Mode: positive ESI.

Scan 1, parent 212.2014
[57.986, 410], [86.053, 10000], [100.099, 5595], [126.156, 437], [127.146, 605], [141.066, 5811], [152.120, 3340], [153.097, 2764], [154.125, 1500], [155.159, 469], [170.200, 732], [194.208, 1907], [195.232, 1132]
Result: Tentative composition C13H26NO+. A better scan would help confirm this. Retention 25.7 min.

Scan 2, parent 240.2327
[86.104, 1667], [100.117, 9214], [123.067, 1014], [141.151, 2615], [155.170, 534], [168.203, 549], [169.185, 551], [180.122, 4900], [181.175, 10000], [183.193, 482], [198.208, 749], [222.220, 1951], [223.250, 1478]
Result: Tentative composition C15H30NO+. A better scan would help confirm this. Retention 25.8 min.

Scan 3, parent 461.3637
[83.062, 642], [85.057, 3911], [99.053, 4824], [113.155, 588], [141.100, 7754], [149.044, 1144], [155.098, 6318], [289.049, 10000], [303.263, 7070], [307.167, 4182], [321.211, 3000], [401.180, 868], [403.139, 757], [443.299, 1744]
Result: Tentative composition C29H49O4+. A better scan would help confirm this. Some main peaks are unassigned, so the spectrum may be mixed. Retention 25.8 min.

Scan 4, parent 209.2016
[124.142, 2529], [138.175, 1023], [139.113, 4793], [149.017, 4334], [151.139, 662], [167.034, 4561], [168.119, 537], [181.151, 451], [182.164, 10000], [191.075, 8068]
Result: Ion formula C13H25N2+; adduct and structure open. A better scan would help confirm this. Retention 25.8 min.

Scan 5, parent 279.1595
[149.024, 10000] (C8H5O3+ (loss of C8H18O)), [279.157, 1043] (precursor)
Result: C16H23O4+; most likely C16H22O4 as [M+H]+. No structure assigned. Likely class: Benzene and substituted derivatives. Confidence 0.86. Retention 25.9 min.
Chance of each structure for C16H22O4 [M+H]+: Diisobutyl phthalate, CC(C)COC(=O)c1ccccc1C(=O)OCC(C)C, p=18%; Octyl hydrogen phthalate, CCCCCCCCOC(=O)c1ccccc1C(=O)O, p=6%; Dibutyl phthalate, CCCCOC(=O)c1ccccc1C(=O)OCCCC, p=6%; none of these, p=70%

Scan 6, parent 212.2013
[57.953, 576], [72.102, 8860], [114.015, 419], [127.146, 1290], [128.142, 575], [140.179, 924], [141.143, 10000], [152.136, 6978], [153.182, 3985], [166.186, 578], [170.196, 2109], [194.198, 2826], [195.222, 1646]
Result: Tentative composition C13H26NO+. A better scan would help confirm this. Retention 25.9 min.

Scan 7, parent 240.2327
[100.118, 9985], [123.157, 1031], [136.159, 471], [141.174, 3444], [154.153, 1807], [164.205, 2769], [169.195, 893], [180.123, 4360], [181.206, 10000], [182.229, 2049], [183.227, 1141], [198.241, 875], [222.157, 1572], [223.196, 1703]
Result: Tentative composition C15H30NO+. A better scan would help confirm this. Retention 25.9 min.

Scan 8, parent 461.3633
[149.024, 10000] (C8H5O3+)
Result: Tentative composition C29H49O4+. Confidence 0.59. Retention 26.0 min.
Chance of each structure for C29H48O4 [M+H]+: 1-O-decyl 2-O-undecyl benzene-1,2-dicarboxylate, CCCCCCCCCCCOC(=O)c1ccccc1C(=O)OCCCCCCCCCC, p=30%; 1-O-decyl 2-O-(9-methyldecyl) benzene-1,2-dicarboxylate, CCCCCCCCCCOC(=O)c1ccccc1C(=O)OCCCCCCCCC(C)C, p=5%; 2-O-(8-methylnonyl) 1-O-undecyl benzene-1,2-dicarboxylate, CCCCCCCCCCCOC(=O)c1ccccc1C(=O)OCCCCCCCC(C)C, p=3%; none of these, p=62%

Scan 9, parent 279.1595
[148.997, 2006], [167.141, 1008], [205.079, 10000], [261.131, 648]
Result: Ion formula C16H23O4+; adduct and structure open. A better scan would help confirm this. Some main peaks are unassigned, so the spectrum may be mixed. Retention 26.0 min.

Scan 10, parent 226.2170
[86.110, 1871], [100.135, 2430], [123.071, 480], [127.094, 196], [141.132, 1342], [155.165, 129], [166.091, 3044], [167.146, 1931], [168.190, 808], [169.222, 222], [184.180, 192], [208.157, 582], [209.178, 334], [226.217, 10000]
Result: Tentative composition C14H28NO+. A better scan would help confirm this. Retention 26.1 min.

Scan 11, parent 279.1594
[149.024, 10000] (C8H5O3+ (loss of C8H18O)), [279.155, 877]
Result: C16H23O4+; most likely C16H22O4 as [M+H]+. No structure assigned. Likely class: Benzene and substituted derivatives. Confidence 0.73. Retention 26.2 min.
Chance of each structure for C16H22O4 [M+H]+: Diisobutyl phthalate, CC(C)COC(=O)c1ccccc1C(=O)OCC(C)C, p=26%; Dibutyl phthalate, CCCCOC(=O)c1ccccc1C(=O)OCCCC, p=5%; Octyl hydrogen phthalate, CCCCCCCCOC(=O)c1ccccc1C(=O)O, p=5%; none of these, p=64%

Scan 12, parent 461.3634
[149.024, 10000] (C8H5O3+), [167.034, 485] (C8H7O4+)
Result: C29H49O4+; most likely C29H48O4 as [M+H]+. No structure assigned. Likely class: Benzene and substituted derivatives. Confidence 0.89. Retention 26.3 min.
Chance of each structure for C29H48O4 [M+H]+: 1-O-decyl 2-O-undecyl benzene-1,2-dicarboxylate, CCCCCCCCCCCOC(=O)c1ccccc1C(=O)OCCCCCCCCCC, p=16%; 2-henicosoxycarbonylbenzoic acid, CCCCCCCCCCCCCCCCCCCCCOC(=O)c1ccccc1C(=O)O, p=10%; 2-O-heptan-2-yl 1-O-tetradecyl benzene-1,2-dicarboxylate, CCCCCCCCCCCCCCOC(=O)c1ccccc1C(=O)OC(C)CCCCC, p=3%; none of these, p=71%

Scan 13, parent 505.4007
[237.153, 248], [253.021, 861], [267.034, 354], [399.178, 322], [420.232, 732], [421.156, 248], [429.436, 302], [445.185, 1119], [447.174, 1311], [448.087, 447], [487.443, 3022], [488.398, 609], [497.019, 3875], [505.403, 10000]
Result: Tentative composition C30H53N2O4+. A better scan would help confirm this. Retention 26.4 min.

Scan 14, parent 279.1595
[149.024, 10000] (C8H5O3+ (loss of C8H18O)), [279.156, 996]
Result: C16H23O4+; most likely C16H22O4 as [M+H]+. No structure assigned. Likely class: Benzene and substituted derivatives. Confidence 0.78. Retention 26.4 min.
Chance of each structure for C16H22O4 [M+H]+: Dibutyl phthalate, CCCCOC(=O)c1ccccc1C(=O)OCCCC, p=26%; Diisobutyl phthalate, CC(C)COC(=O)c1ccccc1C(=O)OCC(C)C, p=5%; Octyl hydrogen phthalate, CCCCCCCCOC(=O)c1ccccc1C(=O)O, p=5%; none of these, p=64%

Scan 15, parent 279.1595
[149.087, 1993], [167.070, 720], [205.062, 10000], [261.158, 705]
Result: Tentative composition C16H23O4+. A better scan would help confirm this. Some main peaks are unassigned, so the spectrum may be mixed. Retention 26.4 min.

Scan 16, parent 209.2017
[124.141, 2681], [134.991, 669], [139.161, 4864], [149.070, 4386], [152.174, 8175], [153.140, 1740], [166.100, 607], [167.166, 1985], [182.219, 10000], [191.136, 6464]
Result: Ion formula C13H25N2+; adduct and structure open. A better scan would help confirm this. Retention 26.4 min.

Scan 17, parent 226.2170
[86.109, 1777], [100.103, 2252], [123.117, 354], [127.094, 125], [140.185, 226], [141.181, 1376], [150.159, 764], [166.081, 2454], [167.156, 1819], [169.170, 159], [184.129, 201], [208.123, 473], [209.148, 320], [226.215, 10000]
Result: Tentative composition C14H28NO+. A better scan would help confirm this. Retention 26.5 min.

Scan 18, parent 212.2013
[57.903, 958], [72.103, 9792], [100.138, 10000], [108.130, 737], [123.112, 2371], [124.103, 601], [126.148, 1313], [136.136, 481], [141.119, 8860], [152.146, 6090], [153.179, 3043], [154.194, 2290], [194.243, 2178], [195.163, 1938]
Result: Tentative composition C13H26NO+. A better scan would help confirm this. Retention 26.5 min.

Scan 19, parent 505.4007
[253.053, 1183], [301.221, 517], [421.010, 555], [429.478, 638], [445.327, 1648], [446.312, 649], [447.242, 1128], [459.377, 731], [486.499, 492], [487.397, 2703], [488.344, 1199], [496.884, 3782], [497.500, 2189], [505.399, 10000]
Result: Tentative composition C30H53N2O4+. A better scan would help confirm this. Retention 26.6 min.

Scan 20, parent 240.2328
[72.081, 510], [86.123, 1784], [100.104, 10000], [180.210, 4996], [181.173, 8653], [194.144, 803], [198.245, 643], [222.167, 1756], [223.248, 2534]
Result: Tentative composition C15H30NO+. A better scan would help confirm this. Retention 26.7 min.

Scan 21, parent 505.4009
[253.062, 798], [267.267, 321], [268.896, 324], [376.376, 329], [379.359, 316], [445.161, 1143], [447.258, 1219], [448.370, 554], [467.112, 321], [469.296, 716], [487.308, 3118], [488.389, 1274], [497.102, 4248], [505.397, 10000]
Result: Tentative composition C30H53N2O4+. A better scan would help confirm this. Retention 26.8 min.

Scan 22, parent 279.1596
[149.024, 10000] (C8H5O3+ (loss of C8H18O)), [219.186, 414], [279.157, 857] (precursor)
Result: C16H23O4+; most likely C16H22O4 as [M+H]+. No structure assigned. Likely class: Benzene and substituted derivatives. Confidence 0.75. Retention 26.8 min.
Chance of each structure for C16H22O4 [M+H]+: Diisobutyl phthalate, CC(C)COC(=O)c1ccccc1C(=O)OCC(C)C, p=26%; Octyl hydrogen phthalate, CCCCCCCCOC(=O)c1ccccc1C(=O)O, p=5%; Dibutyl phthalate, CCCCOC(=O)c1ccccc1C(=O)OCCCC, p=5%; none of these, p=64%

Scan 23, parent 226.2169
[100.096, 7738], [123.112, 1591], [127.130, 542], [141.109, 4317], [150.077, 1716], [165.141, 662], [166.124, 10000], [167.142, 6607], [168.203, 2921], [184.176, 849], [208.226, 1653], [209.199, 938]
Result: Tentative composition C14H28NO+. A better scan would help confirm this. Retention 26.8 min.

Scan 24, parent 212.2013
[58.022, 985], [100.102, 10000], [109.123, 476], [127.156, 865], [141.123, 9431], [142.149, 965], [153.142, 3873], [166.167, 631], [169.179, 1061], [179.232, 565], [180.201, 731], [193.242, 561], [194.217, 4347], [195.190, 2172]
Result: Tentative composition C13H26NO+. A better scan would help confirm this. Retention 26.9 min.

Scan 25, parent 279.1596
[149.024, 10000] (C8H5O3+ (loss of C8H18O)), [279.157, 682] (precursor)
Result: C16H23O4+; most likely C16H22O4 as [M+H]+. No structure assigned. Likely class: Benzene and substituted derivatives. Confidence 0.84. Retention 27.0 min.
Chance of each structure for C16H22O4 [M+H]+: Diisobutyl phthalate, CC(C)COC(=O)c1ccccc1C(=O)OCC(C)C, p=21%; Dibutyl phthalate, CCCCOC(=O)c1ccccc1C(=O)OCCCC, p=6%; Octyl hydrogen phthalate, CCCCCCCCOC(=O)c1ccccc1C(=O)O, p=6%; none of these, p=67%

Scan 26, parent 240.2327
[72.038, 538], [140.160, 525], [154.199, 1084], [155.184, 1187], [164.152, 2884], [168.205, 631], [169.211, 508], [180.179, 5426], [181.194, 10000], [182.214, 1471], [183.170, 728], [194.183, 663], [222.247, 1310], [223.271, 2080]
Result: Tentative composition C15H30NO+. A better scan would help confirm this. Retention 27.1 min.

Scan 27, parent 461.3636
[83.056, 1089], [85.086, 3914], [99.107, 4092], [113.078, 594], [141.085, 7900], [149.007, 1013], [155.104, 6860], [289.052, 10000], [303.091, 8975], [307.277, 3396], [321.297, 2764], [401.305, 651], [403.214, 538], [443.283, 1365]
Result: Tentative composition C29H49O4+. A better scan would help confirm this. Some main peaks are unassigned, so the spectrum may be mixed. Retention 27.1 min.

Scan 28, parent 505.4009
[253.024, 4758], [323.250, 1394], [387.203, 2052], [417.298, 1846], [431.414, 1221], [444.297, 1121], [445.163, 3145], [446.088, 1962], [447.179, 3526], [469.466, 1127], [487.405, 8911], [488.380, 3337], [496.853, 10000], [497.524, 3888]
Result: Tentative composition C30H53N2O4+. A better scan would help confirm this. Retention 27.2 min.

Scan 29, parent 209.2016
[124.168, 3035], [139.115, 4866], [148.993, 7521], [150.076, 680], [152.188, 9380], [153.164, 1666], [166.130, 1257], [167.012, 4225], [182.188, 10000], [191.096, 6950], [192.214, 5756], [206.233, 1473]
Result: Ion formula C13H25N2+; adduct and structure open. A better scan would help confirm this. Retention 27.2 min.

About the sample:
Instrument: LTQ Velos ETD
Sample: run type: blank; method: lipidomics LC-MS/MS positive mode
Dataset: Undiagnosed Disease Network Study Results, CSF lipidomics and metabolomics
Keywords: metabolomics, lipidomics, rare disease, undiagnosed diseases, cerebrospinal fluid
